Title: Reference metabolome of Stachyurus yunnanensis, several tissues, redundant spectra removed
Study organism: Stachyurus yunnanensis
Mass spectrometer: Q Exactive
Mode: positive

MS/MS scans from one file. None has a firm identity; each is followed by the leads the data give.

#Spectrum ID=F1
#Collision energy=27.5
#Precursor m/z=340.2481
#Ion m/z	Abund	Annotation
57.0707	75	C4H9+
58.0660	57	C3H8N+
62.0608	68	C2H8NO+
70.9240	61
81.0705	58	C6H9+
87.9397	38
105.0706	42	C8H9+
109.1014	38	C8H13+
149.0232	79	C8H5O3+
190.9545	36
193.0496	100
194.0530	48
230.2467	41
Result: Ion formula C19H34NO4+; adduct and structure open.
Chance of each structure for C19H30O4 [M+NH4]+: 0.15 Rapanone, CCCCCCCCCCCCCC1=C(O)C(=O)C=C(O)C1=O | 0.85 other

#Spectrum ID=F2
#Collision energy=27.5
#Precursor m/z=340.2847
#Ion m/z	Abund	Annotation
62.0608	100	C2H8NO+
67.0549	10	C5H7+
69.0706	4
69.0850	12
71.0862	19	C5H11+
79.0549	5	C6H7+
81.0704	14	C6H9+
91.0546	4
93.0703	6	C7H9+
95.0859	9	C7H11+
99.0808	11	C6H11O+
105.0704	5	C8H9+
107.0858	4	C8H11+
109.1014	3
119.0857	4
147.1169	8	C11H15+
193.0495	4
224.2014	4	C14H26NO+
242.2119	8	C14H28NO2+ (C6H10O lost)
279.2321	4
317.1953	5
322.2733	66	C20H36NO2+ (H2O lost)
323.2575	4	C20H35O3+ (NH3 lost)
340.2834	22	C20H38NO3+ precursor
Result: Ion C20H38NO3+, likely [M+H]+ of C20H37NO3; structure open.

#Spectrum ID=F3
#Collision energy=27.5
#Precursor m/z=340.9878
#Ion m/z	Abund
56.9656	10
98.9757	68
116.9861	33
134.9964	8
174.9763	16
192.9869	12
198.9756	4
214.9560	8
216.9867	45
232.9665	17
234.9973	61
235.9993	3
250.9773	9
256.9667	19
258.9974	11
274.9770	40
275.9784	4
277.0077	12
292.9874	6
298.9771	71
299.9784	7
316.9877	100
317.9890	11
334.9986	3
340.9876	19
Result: Likely inorganic or metal-containing ion.

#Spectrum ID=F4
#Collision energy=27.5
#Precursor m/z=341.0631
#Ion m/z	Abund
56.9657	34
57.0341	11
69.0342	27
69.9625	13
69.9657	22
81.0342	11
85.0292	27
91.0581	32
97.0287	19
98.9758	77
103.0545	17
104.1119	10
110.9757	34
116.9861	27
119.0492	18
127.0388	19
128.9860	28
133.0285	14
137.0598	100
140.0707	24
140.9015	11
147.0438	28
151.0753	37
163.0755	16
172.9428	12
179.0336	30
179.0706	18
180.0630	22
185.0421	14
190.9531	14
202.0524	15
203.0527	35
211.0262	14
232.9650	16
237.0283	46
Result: Low-mass fragments fit 140.0707 C7H10NO2+, 127.0388 C6H7O3+, 103.0545 C8H7+, 97.0287 C5H5O2+, 85.0292 C4H5O2+, 81.0342 C5H5O+, 69.0342 C4H5O+, 57.0341 C3H5O+.

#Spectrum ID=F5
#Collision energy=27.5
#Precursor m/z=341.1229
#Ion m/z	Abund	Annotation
57.0343	8	C3H5O+
69.0342	35	C4H5O+
73.0476	5
79.0549	6	C6H7+
81.0342	10	C5H5O+
85.0290	19	C4H5O2+
91.0544	6	C7H7+
91.0584	6
97.0289	12	C5H5O2+
98.9754	4
103.0544	14	C8H7+
107.0496	9	C7H7O+
109.0290	5	C6H5O2+
119.0495	15	C8H7O+
121.0652	5	C8H9O+
122.0364	7
127.0390	20	C6H7O3+
129.0550	5	C6H9O3+
131.0493	18	C9H7O+
135.0444	5	C8H7O2+
137.0597	100	C8H9O2+
145.0492	5	C6H9O4+
147.0440	25	C9H7O2+
149.0595	11	C9H9O2+
151.0753	30	C9H11O2+
163.0755	17	C10H11O2+
167.0703	13	C9H11O3+
175.0751	8	C11H11O2+
177.0546	8	C10H9O3+
179.0702	30	C10H11O3+
191.0701	14	C11H11O3+
209.0813	7	C11H13O4+
215.0704	5	C13H11O3+
221.0803	4	C12H13O4+
323.1112	5
341.1211	22	C16H21O8+ precursor
Result: [M+H-H2O]+ of C16H22O9; a weak lead is COc1cc(C2OC3OC(CO)C(O)C(O)C3OC2CO)ccc1O or something close to it.

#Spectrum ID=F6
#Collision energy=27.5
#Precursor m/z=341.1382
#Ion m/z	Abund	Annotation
122.0362	8
129.0700	12	C10H9+
137.0596	100	C8H9O2+
157.0648	8	C11H9O+
172.0520	8
174.0675	12	C11H10O2+•
175.0754	12	C11H11O2+
178.0895	11
179.0937	11
187.0753	39	C12H11O2+
189.0909	14	C12H13O2+
191.0852	6	C15H11+
203.0855	14	C16H11+
211.0751	6	C14H11O2+
217.0859	24	C13H13O3+
219.0799	12	C16H11O+
220.0884	6
231.0806	17	C17H11O+
239.0707	6	C15H11O3+
247.0751	7	C17H11O2+ (C3H10O3 lost)
248.0832	15	C17H12O2+•
251.1065	8	C17H15O2+ (C3H6O3 lost)
259.0764	6	C18H11O2+ (C2H10O3 lost)
261.0903	5	C18H13O2+ (C2H8O3 lost)
263.1064	13	C18H15O2+ (C2H6O3 lost)
265.0855	6	C17H13O3+ (C3H8O2 lost)
270.0883	6
271.0962	13	C16H15O4+ (C4H6O lost)
276.0783	10	C18H12O3+•
279.1013	15	C18H15O3+ (C2H6O2 lost)
291.1013	32	C19H15O3+ (CH6O2 lost)
293.0811	7	C18H13O4+ (C2H8O lost)
296.1042	10	C18H16O4+•
311.1275	19	C19H19O4+ (CH2O lost)
323.1275	30	C20H19O4+ (H2O lost)
341.1335	14
Result: Likely pinoresinol, COc1cc(C2OCC3C(c4ccc(O)c(OC)c4)OCC23)ccc1O (C20H22O6, [M+H-H2O]+).
Chance of each structure for C20H22O6 [M+H-H2O]+: 0.71 pinoresinol, COc1cc(C2OCC3C(c4ccc(O)c(OC)c4)OCC23)ccc1O | 0.08 COc1cc(C2c3cc(O)c(OC)cc3CC3C(O)OCC23)ccc1O | 0.07 COc1cc(C2c3cc(O)c(OC)cc3C(O)C3COCC23)ccc1O | 0.14 other

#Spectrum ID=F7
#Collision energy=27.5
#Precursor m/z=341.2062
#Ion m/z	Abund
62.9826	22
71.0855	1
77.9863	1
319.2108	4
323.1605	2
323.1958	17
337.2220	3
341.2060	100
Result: Neutral losses: H2O to 323.1958. Low-mass fragments fit 71.0855 C5H11+.

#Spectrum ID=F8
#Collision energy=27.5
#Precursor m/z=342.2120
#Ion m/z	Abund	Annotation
55.0551	11	C4H7+
57.0707	17	C4H9+
69.0342	5	C4H5O+
81.0341	4
83.0860	3
85.0290	22	C4H5O2+
89.0602	42	C4H9O2+
91.0549	5	C7H7+
97.0288	5	C5H5O2+
101.0964	17	C6H13O+
107.0706	42	C4H11O3+
135.0805	15	C9H11O+
137.0598	11	C8H9O2+
145.0498	4	C6H9O4+
163.0758	8	C10H11O2+
163.1328	100	C8H19O3+
164.1362	4
Result: [M+NH4]+ of C14H28O8; probably CCCCOCCOCCOC1OC(CO)C(O)C(O)C1O or a near isomer. Likely class: Organooxygen compounds.
Chance of each structure for C14H28O8 [M+NH4]+: 0.71 CCCCOCCOCCOC1OC(CO)C(O)C(O)C1O | 0.29 other

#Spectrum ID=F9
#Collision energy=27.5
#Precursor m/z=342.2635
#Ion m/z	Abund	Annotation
55.0549	19	C4H7+
67.0548	24	C5H7+
83.0587	13
95.0861	16	C7H11+
105.0709	21	C8H9+
189.1125	34	C9H17O4+
240.2318	100	C15H30NO+
241.9459	17
275.2000	28	C18H27O2+ (CH9NO2 lost)
300.0331	19
Result: Best ion formula, uncertain: C19H36NO4+.

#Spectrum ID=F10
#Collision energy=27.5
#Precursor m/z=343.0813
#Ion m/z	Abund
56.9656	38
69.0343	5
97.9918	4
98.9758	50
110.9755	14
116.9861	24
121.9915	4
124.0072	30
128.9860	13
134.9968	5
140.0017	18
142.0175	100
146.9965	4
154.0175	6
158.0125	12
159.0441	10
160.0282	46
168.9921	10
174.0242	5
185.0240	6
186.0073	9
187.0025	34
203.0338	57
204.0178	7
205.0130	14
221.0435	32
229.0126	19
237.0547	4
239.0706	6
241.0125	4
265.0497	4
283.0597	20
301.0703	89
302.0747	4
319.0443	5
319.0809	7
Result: Neutral losses: C2H2O to 301.0703, C2H4O2 to 283.0597, C8H13NO5 to 140.0017.

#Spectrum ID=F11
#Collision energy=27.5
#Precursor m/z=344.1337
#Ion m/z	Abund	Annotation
69.0342	4	C4H5O+
85.0290	16	C4H5O2+
91.0547	6	C7H7+
97.0289	4
119.0493	19	C8H7O+
127.0391	4
145.0490	4
147.0439	100	C9H7O2+
148.0472	4
165.0546	53	C9H9O3+
Result: [M+NH4]+ of C15H18O8; a weak lead is Coumaroyl Hexoside, O=C(C=Cc1ccc(O)cc1)OC1OC(CO)C(O)C(O)C1O or something close to it. Likely class: Cinnamic acids and derivatives.
Chance of each structure for C15H18O8 [M+NH4]+: 0.55 Coumaroyl Hexoside, O=C(C=Cc1ccc(O)cc1)OC1OC(CO)C(O)C(O)C1O | 0.05 O=C(C=Cc1ccccc1O)OC1OC(CO)C(O)C(O)C1O | 0.04 O=C(C=Cc1ccc(O)cc1)OCC1OC(O)C(O)C(O)C1O | 0.04 O=C(O)C=Cc1ccc(OC2OC(CO)C(O)C(O)C2O)cc1 | 0.32 other

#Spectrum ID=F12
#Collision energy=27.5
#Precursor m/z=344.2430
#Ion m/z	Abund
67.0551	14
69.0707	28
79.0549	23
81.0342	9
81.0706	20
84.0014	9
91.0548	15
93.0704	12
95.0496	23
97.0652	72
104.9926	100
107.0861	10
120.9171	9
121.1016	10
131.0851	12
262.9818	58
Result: Low-mass fragments fit 131.0851 C10H11+, 121.1016 C9H13+, 107.0861 C8H11+, 97.0652 C6H9O+, 95.0496 C6H7O+, 93.0704 C7H9+, 91.0548 C7H7+, 81.0706 C6H9+, 81.0342 C5H5O+, 79.0549 C6H7+.

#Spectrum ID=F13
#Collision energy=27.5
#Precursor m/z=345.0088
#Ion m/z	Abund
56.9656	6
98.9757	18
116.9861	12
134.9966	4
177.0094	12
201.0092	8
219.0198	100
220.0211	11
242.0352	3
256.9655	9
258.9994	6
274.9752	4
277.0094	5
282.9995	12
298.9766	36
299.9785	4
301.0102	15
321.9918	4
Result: Likely metal adduct ion.

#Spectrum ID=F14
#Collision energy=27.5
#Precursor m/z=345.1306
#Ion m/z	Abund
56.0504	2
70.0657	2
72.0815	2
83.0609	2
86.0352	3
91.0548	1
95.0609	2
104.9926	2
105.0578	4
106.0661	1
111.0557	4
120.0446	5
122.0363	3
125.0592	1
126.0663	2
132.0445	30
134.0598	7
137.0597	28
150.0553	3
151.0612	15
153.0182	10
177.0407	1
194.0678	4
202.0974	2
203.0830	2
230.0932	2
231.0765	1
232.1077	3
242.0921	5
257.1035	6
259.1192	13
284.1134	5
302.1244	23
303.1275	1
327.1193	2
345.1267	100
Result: Neutral losses: HNCO to 302.1244. Formula candidates: C15H17N6O4+, score 0.58. Top candidate: [M+H]+ of C15H16N6O4. Assuming C15H17N6O4+: peaks explained: 327.1193 C15H15N6O3+, 302.1244 C14H16N5O3+, 259.1192 C13H15N4O2+, 257.1035 C13H13N4O2+, 242.0921 C13H12N3O2+, 232.1077 C12H14N3O2+, 231.0765 C12H11N2O3+, 230.0932 C12H12N3O2+, 202.0974 C11H12N3O+, 194.0678 C7H8N5O2+, 177.0407 C7H5N4O2+, 153.0182 C7H5O4+, 151.0612 C6H7N4O+, 150.0553 C8H8NO2+, 137.0597 C8H9O2+, 134.0598 C8H8NO+, 132.0445 C8H6NO+, 126.0663 C5H8N3O+, 120.0446 C7H6NO+, 111.0557 C5H7N2O+, 95.0609 C5H7N2+, 83.0609 C4H7N2+, 72.0815 C4H10N+, 70.0657 C4H8N+, 56.0504 C3H6N+.

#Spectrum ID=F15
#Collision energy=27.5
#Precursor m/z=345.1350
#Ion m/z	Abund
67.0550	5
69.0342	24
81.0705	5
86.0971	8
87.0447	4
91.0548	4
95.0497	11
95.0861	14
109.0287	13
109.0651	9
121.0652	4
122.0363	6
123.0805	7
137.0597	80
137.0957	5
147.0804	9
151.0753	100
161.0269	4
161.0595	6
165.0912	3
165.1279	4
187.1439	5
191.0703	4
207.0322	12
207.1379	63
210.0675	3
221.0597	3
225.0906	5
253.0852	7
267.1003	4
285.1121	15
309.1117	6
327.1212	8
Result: Low-mass fragments fit 123.0805 C8H11O+, 109.0651 C7H9O+, 109.0287 C6H5O2+, 95.0861 C7H11+, 95.0497 C6H7O+, 86.0971 C5H12N+, 69.0342 C4H5O+. Formula candidates: C19H22ClN2O2+, score 0.18.

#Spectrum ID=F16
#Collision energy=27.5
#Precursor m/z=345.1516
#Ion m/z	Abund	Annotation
122.0363	7
137.0596	91	C8H9O2+
161.0601	4
191.0701	4
253.0861	3
285.1110	3
287.1096	5	C11H20NaO7+ (C3H6O lost)
345.1521	100	C14H26NaO8+ precursor
Result: Ion C14H26NaO8+, likely [M+Na]+ of C14H26O8; structure open.
